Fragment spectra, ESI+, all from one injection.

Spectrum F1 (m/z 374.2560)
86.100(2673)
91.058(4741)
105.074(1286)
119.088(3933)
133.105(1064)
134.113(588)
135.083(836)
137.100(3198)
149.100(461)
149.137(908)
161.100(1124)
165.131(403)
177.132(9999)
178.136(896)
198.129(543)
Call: Best ion formula, uncertain: C19H36NO6+. The call may need more than this one scan. Some main peaks are unassigned, so the spectrum may be mixed. Eluted at 698 s.

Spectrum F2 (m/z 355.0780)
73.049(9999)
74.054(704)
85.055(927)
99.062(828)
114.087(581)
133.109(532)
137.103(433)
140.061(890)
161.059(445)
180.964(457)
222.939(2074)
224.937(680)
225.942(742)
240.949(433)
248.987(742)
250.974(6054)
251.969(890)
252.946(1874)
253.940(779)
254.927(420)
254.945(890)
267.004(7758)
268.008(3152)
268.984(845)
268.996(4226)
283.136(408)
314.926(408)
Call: Likely inorganic or metal-containing ion. This scan alone may not settle the call. Confidence 0.78. Eluted at 788 s.

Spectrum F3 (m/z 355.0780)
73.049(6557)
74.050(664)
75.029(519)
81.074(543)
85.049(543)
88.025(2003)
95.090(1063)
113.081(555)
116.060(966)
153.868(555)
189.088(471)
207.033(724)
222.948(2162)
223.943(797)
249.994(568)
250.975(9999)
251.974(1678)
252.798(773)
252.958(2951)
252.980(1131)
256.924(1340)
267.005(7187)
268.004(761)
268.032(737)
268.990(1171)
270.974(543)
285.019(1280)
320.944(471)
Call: Likely inorganic or metal-containing ion. Confidence 0.80. Eluted at 788 s.

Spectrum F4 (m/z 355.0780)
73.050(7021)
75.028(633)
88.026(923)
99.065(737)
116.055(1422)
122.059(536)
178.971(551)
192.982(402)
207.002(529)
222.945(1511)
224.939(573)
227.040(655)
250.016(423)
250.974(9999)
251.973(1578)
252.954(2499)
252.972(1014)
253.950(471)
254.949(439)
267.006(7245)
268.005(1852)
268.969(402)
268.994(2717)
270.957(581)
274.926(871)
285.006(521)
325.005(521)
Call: Likely inorganic or metal-containing ion. This scan alone may not settle the call. Confidence 0.78. Eluted at 790 s.

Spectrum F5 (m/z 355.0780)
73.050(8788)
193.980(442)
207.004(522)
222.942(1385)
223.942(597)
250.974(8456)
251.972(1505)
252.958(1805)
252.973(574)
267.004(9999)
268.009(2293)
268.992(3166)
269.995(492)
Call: Likely inorganic or metal-containing ion. This scan alone may not settle the call. Confidence 0.78. Eluted at 791 s.

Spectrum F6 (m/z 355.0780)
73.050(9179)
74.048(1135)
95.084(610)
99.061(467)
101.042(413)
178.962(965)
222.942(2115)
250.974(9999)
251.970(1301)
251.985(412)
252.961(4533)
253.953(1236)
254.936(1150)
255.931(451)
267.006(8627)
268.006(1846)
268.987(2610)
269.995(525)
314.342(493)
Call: Likely inorganic or metal-containing ion. This scan alone may not settle the call. Confidence 0.78. Eluted at 791 s.

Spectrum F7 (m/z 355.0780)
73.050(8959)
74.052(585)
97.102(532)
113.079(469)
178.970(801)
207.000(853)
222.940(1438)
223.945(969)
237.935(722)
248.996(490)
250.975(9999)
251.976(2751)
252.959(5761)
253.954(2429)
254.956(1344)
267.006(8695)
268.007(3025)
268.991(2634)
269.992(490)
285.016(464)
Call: Likely inorganic or metal-containing ion. This scan alone may not settle the call. Confidence 0.78. Eluted at 792 s.

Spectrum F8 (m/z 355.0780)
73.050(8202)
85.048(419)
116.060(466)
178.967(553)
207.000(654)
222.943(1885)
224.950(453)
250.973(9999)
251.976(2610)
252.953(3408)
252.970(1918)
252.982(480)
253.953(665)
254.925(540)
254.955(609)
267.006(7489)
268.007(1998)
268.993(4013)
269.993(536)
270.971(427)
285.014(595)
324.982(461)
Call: Likely inorganic or metal-containing ion. This scan alone may not settle the call. Confidence 0.78. Eluted at 793 s.

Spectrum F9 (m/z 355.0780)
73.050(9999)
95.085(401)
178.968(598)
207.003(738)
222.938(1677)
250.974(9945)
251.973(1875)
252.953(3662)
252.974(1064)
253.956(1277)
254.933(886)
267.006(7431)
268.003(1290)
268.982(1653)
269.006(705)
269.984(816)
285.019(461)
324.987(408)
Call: Likely inorganic or metal-containing ion. Confidence 0.80. Eluted at 794 s.

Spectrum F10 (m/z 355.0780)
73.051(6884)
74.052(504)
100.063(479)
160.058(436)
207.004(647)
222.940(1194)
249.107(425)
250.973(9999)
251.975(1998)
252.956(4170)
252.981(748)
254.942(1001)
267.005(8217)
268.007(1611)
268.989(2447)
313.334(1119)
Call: Likely inorganic or metal-containing ion. This scan alone may not settle the call. Confidence 0.78. Eluted at 795 s.

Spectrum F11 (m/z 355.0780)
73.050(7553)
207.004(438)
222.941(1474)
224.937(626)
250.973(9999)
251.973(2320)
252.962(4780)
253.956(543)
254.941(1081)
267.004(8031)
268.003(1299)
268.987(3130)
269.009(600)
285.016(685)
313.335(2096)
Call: Likely inorganic or metal-containing ion. This scan alone may not settle the call. Confidence 0.78. Eluted at 795 s.

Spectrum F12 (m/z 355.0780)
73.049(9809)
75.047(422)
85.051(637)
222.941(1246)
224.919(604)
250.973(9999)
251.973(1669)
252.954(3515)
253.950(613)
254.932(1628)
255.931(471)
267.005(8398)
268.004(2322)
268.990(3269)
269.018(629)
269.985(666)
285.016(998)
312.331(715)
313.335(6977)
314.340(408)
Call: Likely inorganic or metal-containing ion. This scan alone may not settle the call. Confidence 0.78. Eluted at 797 s.

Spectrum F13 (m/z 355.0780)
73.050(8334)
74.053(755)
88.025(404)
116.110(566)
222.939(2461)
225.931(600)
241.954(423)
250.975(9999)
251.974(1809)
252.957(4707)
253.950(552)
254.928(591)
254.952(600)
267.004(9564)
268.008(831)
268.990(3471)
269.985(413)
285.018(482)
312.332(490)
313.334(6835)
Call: Likely inorganic or metal-containing ion. This scan alone may not settle the call. Confidence 0.78. Eluted at 797 s.

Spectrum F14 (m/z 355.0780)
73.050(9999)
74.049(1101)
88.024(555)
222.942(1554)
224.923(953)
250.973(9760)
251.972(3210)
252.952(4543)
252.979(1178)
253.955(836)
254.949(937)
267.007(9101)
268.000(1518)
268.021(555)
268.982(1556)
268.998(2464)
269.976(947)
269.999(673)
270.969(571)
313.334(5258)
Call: Likely inorganic or metal-containing ion. This scan alone may not settle the call. Confidence 0.78. Eluted at 798 s.

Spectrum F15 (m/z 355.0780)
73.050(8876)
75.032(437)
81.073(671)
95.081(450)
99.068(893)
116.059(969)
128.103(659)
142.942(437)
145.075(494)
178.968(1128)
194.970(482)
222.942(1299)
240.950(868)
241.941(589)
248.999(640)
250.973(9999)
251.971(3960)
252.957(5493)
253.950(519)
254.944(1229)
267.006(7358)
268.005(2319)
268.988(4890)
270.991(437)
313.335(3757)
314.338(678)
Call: Likely inorganic or metal-containing ion. This scan alone may not settle the call. Confidence 0.78. Eluted at 799 s.
